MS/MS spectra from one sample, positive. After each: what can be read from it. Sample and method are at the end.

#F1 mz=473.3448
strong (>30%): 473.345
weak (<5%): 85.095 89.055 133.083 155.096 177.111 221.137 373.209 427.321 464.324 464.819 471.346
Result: Ion formula probably C26H49O7+. A better scan would help confirm this. Observed at 284 s.

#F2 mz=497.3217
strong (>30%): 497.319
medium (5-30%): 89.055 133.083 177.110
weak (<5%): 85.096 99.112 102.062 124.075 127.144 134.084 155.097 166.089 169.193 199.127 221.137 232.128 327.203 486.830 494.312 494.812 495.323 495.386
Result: Fragments with one fitting formula: 169.193 C12H25+. Observed at 285 s.

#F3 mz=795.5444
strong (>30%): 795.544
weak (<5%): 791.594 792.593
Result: Ion formula probably C39H80NaO14+. This ion alone may not settle the call. Observed at 287 s.

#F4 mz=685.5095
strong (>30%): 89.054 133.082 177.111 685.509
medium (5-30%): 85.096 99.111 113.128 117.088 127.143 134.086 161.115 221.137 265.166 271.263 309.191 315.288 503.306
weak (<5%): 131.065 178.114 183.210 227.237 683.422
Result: Ion C35H73O12+, likely [M+H]+ of C35H72O12; structure open. Observed at 288 s.

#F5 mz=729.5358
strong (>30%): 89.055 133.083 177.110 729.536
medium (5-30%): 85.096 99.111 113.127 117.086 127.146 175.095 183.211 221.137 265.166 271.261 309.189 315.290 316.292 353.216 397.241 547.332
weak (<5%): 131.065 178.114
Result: Ion formula C37H77O13+; adduct and structure open. Likely class: Organooxygen compounds. Observed at 289 s.

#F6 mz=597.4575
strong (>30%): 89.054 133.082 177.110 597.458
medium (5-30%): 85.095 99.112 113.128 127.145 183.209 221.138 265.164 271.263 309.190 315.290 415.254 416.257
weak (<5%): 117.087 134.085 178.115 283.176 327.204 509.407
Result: Ion C31H65O10+, likely [M+H]+ of C31H64O10; structure open. Likely class: Organooxygen compounds. Observed at 290 s.
Ranked candidates for C31H64O10 [M+H]+: CCCCCCCCCCCCCOCCOCCOCCOCCOCCOCCOCCOCCOCCO 0.35; CCCCCCCCCCC(C)COCCOCCOCCOCCOCCOCCOCCOCCOCCO 0.04; CC(C)CCCCCCCCCCOCCOCCOCCOCCOCCOCCOCCOCCOCCO 0.04; CCCCCCCC(CCCCC)OCCOCCOCCOCCOCCOCCOCCOCCOCCO 0.03; not listed 0.54

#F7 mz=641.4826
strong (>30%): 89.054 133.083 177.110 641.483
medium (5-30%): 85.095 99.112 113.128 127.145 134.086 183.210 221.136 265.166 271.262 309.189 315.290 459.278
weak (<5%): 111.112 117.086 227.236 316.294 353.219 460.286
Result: Ion formula probably C33H69O11+. A better scan would help confirm this. Observed at 291 s.

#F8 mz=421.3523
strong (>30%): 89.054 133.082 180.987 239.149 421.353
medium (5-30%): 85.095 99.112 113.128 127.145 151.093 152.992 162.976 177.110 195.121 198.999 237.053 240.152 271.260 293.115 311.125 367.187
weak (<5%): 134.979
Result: Ion C23H49O6+, likely [M+H]+ of C23H48O6; structure open. Observed at 294 s.

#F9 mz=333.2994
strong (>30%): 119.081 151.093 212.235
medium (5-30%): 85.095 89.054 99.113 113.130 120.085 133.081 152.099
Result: Ion formula probably C19H41O4+. Observed at 295 s.

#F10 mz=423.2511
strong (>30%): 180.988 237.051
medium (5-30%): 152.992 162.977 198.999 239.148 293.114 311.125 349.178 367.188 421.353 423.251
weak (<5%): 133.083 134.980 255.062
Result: Likely dibutyl 2-dibutoxyphosphorylbutanedioate, CCCCOC(=O)CC(C(=O)OCCCC)P(=O)(OCCCC)OCCCC (C20H39O7P, [M+H]+). Observed at 295 s.
Ranked candidates for C20H39O7P [M+H]+: dibutyl 2-dibutoxyphosphorylbutanedioate, CCCCOC(=O)CC(C(=O)OCCCC)P(=O)(OCCCC)OCCCC 0.76; not listed 0.24

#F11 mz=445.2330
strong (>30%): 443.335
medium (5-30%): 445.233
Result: Ion formula C20H39NaO7P+; adduct and structure open. This ion alone may not settle the call. Much of the strong signal is not assigned to this ion. Observed at 295 s.

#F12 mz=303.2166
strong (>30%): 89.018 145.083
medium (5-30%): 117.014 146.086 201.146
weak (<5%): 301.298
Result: Ion formula C16H31O5+; adduct and structure open. A better scan would help confirm this. Much of the strong signal is not assigned to this ion. Observed at 296 s.

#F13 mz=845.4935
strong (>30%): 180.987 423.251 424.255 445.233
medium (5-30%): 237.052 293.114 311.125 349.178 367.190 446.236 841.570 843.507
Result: Ion formula probably C40H79O14P2+. This ion alone may not settle the call. Observed at 296 s.

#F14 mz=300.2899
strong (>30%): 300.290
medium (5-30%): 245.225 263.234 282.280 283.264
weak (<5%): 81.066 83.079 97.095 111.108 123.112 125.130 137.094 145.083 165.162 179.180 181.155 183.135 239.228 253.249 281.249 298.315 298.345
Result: Ion formula C18H38NO2+; adduct and structure open. Observed at 297 s.

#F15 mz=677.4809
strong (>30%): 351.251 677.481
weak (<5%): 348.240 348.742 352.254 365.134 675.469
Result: Ion C34H70NaO11+, likely [M+Na]+ of C34H70O11; structure open. This ion alone may not settle the call. Observed at 297 s.

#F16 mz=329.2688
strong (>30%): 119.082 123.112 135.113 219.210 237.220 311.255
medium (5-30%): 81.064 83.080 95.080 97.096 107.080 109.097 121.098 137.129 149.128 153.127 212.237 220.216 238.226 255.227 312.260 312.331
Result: A weak lead: MG 16:1, C19H36O4, [M+H]+. Much of the strong signal is not assigned to this ion. Observed at 298 s.

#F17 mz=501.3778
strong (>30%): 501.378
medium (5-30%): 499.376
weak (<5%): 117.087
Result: Ion formula probably C26H54NaO7+. This ion alone may not settle the call. Observed at 300 s.

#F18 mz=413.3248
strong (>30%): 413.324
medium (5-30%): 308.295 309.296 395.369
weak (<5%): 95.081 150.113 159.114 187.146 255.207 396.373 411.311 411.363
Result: Ion formula probably C22H46NaO5+. This ion alone may not settle the call. Observed at 301 s.

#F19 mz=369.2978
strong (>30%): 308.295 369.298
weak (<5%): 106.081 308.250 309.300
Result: Ion formula probably C22H41O4+. A better scan would help confirm this. Observed at 302 s.

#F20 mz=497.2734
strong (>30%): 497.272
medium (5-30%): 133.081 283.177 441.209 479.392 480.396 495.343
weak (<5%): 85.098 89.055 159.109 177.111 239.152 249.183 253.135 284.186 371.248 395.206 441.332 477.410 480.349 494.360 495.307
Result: Ion formula C24H42NaO9+; adduct and structure open. This ion alone may not settle the call. Observed at 302 s.

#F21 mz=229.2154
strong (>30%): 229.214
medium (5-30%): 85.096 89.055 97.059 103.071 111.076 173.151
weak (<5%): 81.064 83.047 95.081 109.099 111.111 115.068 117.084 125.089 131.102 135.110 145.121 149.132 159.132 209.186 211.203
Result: Ion formula probably C14H29O2+. Observed at 304 s.

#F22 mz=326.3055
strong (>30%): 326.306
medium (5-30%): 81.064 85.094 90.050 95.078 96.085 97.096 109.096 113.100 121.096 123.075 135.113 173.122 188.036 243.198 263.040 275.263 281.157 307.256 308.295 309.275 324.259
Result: Ion formula C20H40NO2+; adduct and structure open. Observed at 304 s.

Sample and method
Organism or sample type: Homo sapiens
MS platform: maXis
Material: skin
Clinical group: healthy
Data set: DrugMetabolism
MassIVE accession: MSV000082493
